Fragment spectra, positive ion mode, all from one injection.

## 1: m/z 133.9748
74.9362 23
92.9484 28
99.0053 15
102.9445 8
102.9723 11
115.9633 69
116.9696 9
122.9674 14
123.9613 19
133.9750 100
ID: Reads as inorganic or metal-containing ion. (p = 0.80). Elutes at 10.2 min.

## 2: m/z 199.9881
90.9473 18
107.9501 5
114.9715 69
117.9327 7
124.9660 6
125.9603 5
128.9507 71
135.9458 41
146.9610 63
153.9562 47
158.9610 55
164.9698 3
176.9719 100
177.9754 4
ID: Reads as inorganic or metal-containing ion. (p = 0.80). Elutes at 10.4 min.

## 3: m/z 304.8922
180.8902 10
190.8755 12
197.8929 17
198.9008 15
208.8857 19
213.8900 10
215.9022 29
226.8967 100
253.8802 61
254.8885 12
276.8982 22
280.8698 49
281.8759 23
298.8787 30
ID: Reads as inorganic or metal-containing ion. (p = 0.80). Elutes at 10.7 min.

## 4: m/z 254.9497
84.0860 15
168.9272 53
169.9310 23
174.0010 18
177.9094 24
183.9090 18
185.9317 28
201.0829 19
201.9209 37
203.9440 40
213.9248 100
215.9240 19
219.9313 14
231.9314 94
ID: Reads as inorganic or metal-containing ion. (p = 0.80). Elutes at 10.4 min.

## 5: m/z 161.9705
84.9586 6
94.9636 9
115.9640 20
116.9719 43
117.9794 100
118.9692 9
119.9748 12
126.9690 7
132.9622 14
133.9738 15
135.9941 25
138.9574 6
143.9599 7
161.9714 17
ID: Reads as inorganic or metal-containing ion. (p = 0.80). Elutes at 10.2 min.

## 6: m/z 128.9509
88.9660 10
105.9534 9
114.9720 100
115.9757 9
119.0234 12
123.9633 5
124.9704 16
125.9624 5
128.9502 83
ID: Composition C2H3Cl2O2+; not identified further. A better scan would help confirm this. Much of the strong signal is not assigned to this ion. Elutes at 10.4 min.

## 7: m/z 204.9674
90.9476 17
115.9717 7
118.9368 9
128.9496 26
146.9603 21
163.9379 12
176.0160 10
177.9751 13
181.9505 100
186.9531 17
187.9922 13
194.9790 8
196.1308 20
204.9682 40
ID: Reads as inorganic or metal-containing ion. (p = 0.80). Elutes at 10.4 min.

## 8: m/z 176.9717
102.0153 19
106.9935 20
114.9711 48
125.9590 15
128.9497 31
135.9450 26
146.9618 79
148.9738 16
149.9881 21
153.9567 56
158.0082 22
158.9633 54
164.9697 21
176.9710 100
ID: Reads as inorganic or metal-containing ion. (p = 0.80). Elutes at 10.8 min.

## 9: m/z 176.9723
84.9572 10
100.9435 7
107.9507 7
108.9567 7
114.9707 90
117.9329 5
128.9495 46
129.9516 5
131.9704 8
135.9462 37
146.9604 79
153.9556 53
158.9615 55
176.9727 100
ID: Reads as inorganic or metal-containing ion. (p = 0.80). Elutes at 10.4 min.

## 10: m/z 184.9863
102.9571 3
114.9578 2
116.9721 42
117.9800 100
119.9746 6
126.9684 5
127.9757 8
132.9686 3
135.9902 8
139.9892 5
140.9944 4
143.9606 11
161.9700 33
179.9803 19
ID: Reads as inorganic or metal-containing ion. (p = 0.80). Elutes at 10.2 min.

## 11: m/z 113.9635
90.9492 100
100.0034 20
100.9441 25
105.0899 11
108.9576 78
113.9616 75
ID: Reads as inorganic or metal-containing ion. (p = 0.80). Elutes at 10.8 min.

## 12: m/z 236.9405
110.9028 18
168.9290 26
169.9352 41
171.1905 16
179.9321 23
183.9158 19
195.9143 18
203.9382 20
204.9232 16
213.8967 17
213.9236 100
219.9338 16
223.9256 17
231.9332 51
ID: Reads as inorganic or metal-containing ion. A better scan would help confirm this. (p = 0.78). Elutes at 10.7 min.

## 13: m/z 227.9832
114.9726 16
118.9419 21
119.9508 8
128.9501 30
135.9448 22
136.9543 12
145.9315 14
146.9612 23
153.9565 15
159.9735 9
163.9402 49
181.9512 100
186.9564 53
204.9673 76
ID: Reads as inorganic or metal-containing ion. (p = 0.80). Elutes at 10.4 min.

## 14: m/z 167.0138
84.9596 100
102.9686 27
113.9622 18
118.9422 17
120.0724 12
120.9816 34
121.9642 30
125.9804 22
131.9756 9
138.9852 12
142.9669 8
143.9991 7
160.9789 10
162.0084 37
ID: Reads as calcium adduct ion (CaC5H7N2O2+). A better scan would help confirm this. (p = 0.83). Elutes at 10.6 min.

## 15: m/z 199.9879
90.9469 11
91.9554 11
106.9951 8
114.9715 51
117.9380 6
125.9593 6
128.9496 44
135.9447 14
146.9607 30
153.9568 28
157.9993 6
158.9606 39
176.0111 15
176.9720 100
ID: Reads as inorganic or metal-containing ion. (p = 0.80). Elutes at 10.9 min.

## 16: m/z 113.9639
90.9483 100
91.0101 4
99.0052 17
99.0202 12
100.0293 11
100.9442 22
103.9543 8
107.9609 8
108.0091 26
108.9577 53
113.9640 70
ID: Reads as inorganic or metal-containing ion. (p = 0.80). Elutes at 10.3 min.

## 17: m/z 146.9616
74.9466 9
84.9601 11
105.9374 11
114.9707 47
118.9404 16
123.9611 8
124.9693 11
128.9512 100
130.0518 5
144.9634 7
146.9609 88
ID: Reads as inorganic or metal-containing ion. (p = 0.80). Elutes at 10.4 min.

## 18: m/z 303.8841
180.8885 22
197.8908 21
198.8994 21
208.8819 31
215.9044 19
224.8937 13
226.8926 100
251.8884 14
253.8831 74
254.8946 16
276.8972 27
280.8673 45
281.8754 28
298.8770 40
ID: Reads as inorganic or metal-containing ion. (p = 0.80). Elutes at 10.6 min.

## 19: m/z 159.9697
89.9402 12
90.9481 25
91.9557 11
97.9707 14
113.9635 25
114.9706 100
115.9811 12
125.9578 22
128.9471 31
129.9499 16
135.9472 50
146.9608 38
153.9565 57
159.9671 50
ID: Reads as inorganic or metal-containing ion. (p = 0.80). Elutes at 10.3 min.

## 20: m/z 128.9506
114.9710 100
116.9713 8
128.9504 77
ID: Composition C2H3Cl2O2+; not identified further. A better scan would help confirm this. Much of the strong signal is not assigned to this ion. Elutes at 10.5 min.

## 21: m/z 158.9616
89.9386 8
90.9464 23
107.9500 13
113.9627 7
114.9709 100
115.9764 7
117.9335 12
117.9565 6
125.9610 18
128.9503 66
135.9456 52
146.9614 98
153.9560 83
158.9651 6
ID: Reads as inorganic or metal-containing ion. (p = 0.80). Elutes at 10.4 min.

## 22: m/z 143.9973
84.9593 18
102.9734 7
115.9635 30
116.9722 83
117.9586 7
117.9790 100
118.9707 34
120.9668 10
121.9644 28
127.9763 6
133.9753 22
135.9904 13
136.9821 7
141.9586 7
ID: Reads as inorganic or metal-containing ion. (p = 0.80). Elutes at 10.3 min.

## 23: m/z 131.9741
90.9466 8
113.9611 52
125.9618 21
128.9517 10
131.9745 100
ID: Reads as inorganic or metal-containing ion. (p = 0.80). Elutes at 10.8 min.

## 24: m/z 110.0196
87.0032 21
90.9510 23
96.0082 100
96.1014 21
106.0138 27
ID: Reads as magnesium adduct ion (MgC2H4N3O+). A better scan would help confirm this. (p = 0.90). Elutes at 10.5 min.

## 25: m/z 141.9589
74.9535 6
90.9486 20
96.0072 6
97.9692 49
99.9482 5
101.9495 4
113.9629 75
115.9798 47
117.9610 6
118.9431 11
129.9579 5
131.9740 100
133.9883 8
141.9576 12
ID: Reads as inorganic or metal-containing ion. (p = 0.80). Elutes at 10.8 min.

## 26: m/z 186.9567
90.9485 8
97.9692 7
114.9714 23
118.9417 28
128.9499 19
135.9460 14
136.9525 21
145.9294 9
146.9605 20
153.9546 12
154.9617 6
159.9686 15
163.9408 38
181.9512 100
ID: Reads as inorganic or metal-containing ion. (p = 0.80). Elutes at 10.4 min.

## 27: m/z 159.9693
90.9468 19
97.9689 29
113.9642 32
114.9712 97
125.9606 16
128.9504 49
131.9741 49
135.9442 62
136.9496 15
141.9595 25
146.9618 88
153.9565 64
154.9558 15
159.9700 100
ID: Reads as inorganic or metal-containing ion. (p = 0.80). Elutes at 10.9 min.

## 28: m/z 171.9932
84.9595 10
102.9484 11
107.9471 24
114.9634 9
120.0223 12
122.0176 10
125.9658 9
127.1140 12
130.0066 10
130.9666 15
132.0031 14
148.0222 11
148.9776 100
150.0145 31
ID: Reads as inorganic or metal-containing ion. (p = 0.80). Elutes at 10.5 min.

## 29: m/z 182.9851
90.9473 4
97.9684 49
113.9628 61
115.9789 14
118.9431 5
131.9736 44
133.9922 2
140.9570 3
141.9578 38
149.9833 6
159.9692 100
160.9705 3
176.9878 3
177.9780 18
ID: Reads as inorganic or metal-containing ion. (p = 0.80). Elutes at 10.8 min.

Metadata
Organism: Homo sapiens
Mass spectrometer: maXis
This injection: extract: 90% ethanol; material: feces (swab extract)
Dataset: AMG 500 09202016
Tags: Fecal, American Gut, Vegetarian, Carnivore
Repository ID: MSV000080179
